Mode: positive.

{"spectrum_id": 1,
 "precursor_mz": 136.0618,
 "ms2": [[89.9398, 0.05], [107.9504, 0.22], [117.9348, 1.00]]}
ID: Best ion formula, uncertain: C5H6N5+. Much of the strong signal is not assigned to this ion. It comes off at 755 s.

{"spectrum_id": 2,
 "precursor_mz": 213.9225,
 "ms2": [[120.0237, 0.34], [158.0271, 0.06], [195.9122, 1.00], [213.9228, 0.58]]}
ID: Likely formula C5H2Cl3NO2 ([M+H]+, ion C5H3Cl3NO2+). It comes off at 757 s.
Ranked candidates for C5H2Cl3NO2 [M+H]+: 3,4,5-trichloro-1H-pyrrole-2-carboxylic acid, O=C(O)c1[nH]c(Cl)c(Cl)c1Cl, p=29%; 1,4,5-trichloropyrrole-2-carboxylic acid, O=C(O)c1cc(Cl)c(Cl)n1Cl, p=4%; O=C(O)c1c(Cl)[nH]c(Cl)c1Cl (in silico), p=3%; other, p=64%
Assigned peaks: 195.9122: C5HCl3NO+; 213.9228: C5H3Cl3NO2+ precursor

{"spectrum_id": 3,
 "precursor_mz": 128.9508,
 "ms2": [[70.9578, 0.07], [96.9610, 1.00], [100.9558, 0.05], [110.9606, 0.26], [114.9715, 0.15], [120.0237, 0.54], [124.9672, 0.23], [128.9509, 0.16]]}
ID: Likely inorganic or metal-containing ion. It comes off at 785 s.

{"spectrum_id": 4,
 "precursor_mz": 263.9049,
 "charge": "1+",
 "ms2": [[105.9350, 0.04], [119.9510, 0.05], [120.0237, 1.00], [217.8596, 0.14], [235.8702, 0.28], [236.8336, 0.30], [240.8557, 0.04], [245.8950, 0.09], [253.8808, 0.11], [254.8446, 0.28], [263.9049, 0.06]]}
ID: Likely inorganic or metal-containing ion. It comes off at 791 s.

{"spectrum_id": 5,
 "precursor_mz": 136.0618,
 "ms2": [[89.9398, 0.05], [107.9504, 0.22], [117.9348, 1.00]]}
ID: Best ion formula, uncertain: C5H6N5+. Much of the strong signal is not assigned to this ion. It comes off at 792 s.

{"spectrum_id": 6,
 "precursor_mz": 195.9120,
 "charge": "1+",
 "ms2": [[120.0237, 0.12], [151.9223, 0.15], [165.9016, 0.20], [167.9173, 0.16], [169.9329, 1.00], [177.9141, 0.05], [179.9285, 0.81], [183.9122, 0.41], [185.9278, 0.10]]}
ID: Likely inorganic or metal-containing ion. It comes off at 800 s.

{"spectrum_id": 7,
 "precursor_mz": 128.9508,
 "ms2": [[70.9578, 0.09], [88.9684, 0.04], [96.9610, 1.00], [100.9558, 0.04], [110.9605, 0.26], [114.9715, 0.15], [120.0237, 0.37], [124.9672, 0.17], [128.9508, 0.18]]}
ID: Likely inorganic or metal-containing ion. It comes off at 817 s.

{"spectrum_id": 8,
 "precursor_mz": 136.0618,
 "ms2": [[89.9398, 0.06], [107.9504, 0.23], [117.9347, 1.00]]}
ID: Best ion formula, uncertain: C5H6N5+. Much of the strong signal is not assigned to this ion. It comes off at 825 s.

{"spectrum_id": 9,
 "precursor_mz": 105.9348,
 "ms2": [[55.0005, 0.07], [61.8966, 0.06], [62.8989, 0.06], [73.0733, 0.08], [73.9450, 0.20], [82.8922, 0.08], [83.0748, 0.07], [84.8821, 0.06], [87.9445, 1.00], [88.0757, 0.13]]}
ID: Likely inorganic or metal-containing ion. It comes off at 841 s.

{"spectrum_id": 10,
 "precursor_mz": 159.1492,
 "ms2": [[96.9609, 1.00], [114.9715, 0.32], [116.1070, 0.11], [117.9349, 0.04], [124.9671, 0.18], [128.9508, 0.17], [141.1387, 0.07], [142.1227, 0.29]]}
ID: Likely formula C8H18N2O ([M+H]+, ion C8H19N2O+). Much of the strong signal is not assigned to this ion. It comes off at 844 s.

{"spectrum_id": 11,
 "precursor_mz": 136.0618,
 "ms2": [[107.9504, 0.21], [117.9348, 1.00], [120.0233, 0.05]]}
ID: Best ion formula, uncertain: C5H6N5+. Much of the strong signal is not assigned to this ion. It comes off at 858 s.

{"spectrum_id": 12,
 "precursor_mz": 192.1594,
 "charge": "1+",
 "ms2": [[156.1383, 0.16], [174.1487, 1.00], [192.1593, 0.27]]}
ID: [M+H]+ of C9H21NO3; a weak lead is Triisopropanolamine, CC(O)CN(CC(C)O)CC(C)O or something close to it. Class: Organonitrogen compounds. It comes off at 873 s.
Ranked candidates for C9H21NO3 [M+H]+: Triisopropanolamine, CC(O)CN(CC(C)O)CC(C)O, p=26%; other, p=74%
Assigned peaks: 156.1383: C9H18NO+; 174.1487: C9H20NO2+; 192.1593: C9H22NO3+ precursor

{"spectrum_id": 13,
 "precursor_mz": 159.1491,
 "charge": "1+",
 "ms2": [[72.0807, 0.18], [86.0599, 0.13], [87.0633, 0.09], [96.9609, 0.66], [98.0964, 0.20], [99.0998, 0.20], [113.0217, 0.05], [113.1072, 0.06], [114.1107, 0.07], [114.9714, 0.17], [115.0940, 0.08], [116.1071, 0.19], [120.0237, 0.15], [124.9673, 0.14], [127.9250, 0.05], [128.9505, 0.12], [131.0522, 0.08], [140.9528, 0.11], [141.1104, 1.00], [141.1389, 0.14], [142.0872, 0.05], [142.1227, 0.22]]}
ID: Likely formula C8H18N2O ([M+H]+, ion C8H19N2O+). Much of the strong signal is not assigned to this ion. It comes off at 877 s.

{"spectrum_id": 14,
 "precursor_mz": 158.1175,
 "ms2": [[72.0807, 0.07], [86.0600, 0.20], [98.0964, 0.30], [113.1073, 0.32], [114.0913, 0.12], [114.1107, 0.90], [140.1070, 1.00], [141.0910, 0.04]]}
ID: Likely formula C8H15NO2 ([M+H]+, ion C8H16NO2+). It comes off at 878 s.
Assigned peaks: 72.0807: C4H10N+; 86.0600: C4H8NO+; 98.0964: C6H12N+; 114.0913: C6H12NO+; 140.1070: C8H14NO+; 141.0910: C8H13O2+

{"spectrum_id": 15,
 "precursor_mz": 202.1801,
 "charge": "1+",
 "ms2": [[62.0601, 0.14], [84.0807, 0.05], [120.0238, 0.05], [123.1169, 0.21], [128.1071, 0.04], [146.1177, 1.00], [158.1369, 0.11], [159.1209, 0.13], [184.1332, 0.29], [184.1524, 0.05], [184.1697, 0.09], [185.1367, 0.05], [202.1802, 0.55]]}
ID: [M+H]+ of C11H23NO2; a weak lead is 4-Hydroxy-1-(2-hydroxyethyl)-2,2,6,6-tetramethylpiperidine, CC1(C)CC(O)CC(C)(C)N1CCO or something close to it. It comes off at 885 s.
Ranked candidates for C11H23NO2 [M+H]+: 4-Hydroxy-1-(2-hydroxyethyl)-2,2,6,6-tetramethylpiperidine, CC1(C)CC(O)CC(C)(C)N1CCO, p=22%; 1-(2-hydroxyethyl)-2,2,5,5-tetramethylpiperidin-4-ol, CC1(C)CN(CCO)C(C)(C)CC1O, p=4%; other, p=74%
Assigned peaks: 62.0601: C2H8NO+; 84.0807: C5H10N+; 123.1169: C9H15+; 128.1071: C7H14NO+; 146.1177: C7H16NO2+; 184.1697: C11H22NO+; 202.1802: C11H24NO2+ precursor

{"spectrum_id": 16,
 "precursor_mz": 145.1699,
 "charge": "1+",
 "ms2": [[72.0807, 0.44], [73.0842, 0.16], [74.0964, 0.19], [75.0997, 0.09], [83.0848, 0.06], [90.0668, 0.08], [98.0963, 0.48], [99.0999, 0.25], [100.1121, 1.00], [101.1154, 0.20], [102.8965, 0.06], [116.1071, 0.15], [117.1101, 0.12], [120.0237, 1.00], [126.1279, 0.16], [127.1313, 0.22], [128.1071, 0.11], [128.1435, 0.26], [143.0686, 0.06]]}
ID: Likely formula C8H20N2 ([M+H]+, ion C8H21N2+). Much of the strong signal is not assigned to this ion. It comes off at 895 s.

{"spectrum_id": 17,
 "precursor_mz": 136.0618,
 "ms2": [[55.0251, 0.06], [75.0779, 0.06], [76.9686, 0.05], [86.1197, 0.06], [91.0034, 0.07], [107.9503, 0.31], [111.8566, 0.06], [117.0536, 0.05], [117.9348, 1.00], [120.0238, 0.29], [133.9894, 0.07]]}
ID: Best ion formula, uncertain: C5H6N5+. Much of the strong signal is not assigned to this ion. It comes off at 905 s.

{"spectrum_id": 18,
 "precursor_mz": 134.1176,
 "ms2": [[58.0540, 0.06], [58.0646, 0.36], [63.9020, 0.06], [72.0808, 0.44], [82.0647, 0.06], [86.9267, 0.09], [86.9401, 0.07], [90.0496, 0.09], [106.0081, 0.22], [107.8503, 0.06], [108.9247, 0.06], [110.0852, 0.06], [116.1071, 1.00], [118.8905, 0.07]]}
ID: Best ion formula, uncertain: C6H16NO2+. Another ion of the same compound would help confirm this. It comes off at 930 s.
Assigned peaks: 58.0646: C3H8N+; 72.0808: C4H10N+; 82.0647: C5H8N+; 116.1071: C6H14NO+

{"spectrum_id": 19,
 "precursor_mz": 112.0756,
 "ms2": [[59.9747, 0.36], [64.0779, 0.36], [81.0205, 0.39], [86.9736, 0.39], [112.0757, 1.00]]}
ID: Ion formula C6H10NO+; adduct and structure open. It comes off at 934 s.

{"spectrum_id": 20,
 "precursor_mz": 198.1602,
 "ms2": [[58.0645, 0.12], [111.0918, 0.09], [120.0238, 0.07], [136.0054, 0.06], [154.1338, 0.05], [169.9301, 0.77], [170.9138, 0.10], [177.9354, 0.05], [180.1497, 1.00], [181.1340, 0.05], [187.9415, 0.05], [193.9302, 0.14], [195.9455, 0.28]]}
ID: Ion formula C10H20N3O+; adduct and structure open. This scan alone may not settle the call. Much of the strong signal is not assigned to this ion. It comes off at 953 s.

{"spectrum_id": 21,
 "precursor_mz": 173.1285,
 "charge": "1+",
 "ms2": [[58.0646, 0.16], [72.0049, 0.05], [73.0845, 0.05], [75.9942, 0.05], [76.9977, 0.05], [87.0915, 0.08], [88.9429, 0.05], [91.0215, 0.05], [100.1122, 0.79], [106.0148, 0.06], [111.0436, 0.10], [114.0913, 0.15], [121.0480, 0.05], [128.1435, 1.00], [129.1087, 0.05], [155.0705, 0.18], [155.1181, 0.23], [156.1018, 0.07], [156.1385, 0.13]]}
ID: Likely formula C8H16N2O2 ([M+H]+, ion C8H17N2O2+). This scan alone may not settle the call. It comes off at 956 s.
Assigned peaks: 58.0646: C3H8N+; 87.0915: C4H11N2+; 100.1122: C6H14N+; 114.0913: C6H12NO+; 155.1181: C8H15N2O+; 156.1018: C8H14NO2+

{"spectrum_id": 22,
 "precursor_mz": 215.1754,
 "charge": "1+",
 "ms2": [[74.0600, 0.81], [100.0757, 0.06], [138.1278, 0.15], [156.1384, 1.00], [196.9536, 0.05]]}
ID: Likely formula C11H22N2O2 ([M+H]+, ion C11H23N2O2+). It comes off at 971 s.
Assigned peaks: 74.0600: C3H8NO+; 100.0757: C5H10NO+; 138.1278: C9H16N+; 156.1384: C9H18NO+

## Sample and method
Source given for the study: environmental samples
Acquired on: LTQ Orbitrap Velos Pro
Preparation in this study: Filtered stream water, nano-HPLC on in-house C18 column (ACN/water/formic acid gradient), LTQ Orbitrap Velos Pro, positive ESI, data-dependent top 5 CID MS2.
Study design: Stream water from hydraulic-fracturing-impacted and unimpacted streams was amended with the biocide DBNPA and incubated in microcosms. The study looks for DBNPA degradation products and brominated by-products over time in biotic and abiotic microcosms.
Sample metadata: setting: West Elk stream; treatment: DBNPA biocide; health: hydraulic fracturing unimpacted; microcosm type: biotic; material: stream water; time: day 0
Project: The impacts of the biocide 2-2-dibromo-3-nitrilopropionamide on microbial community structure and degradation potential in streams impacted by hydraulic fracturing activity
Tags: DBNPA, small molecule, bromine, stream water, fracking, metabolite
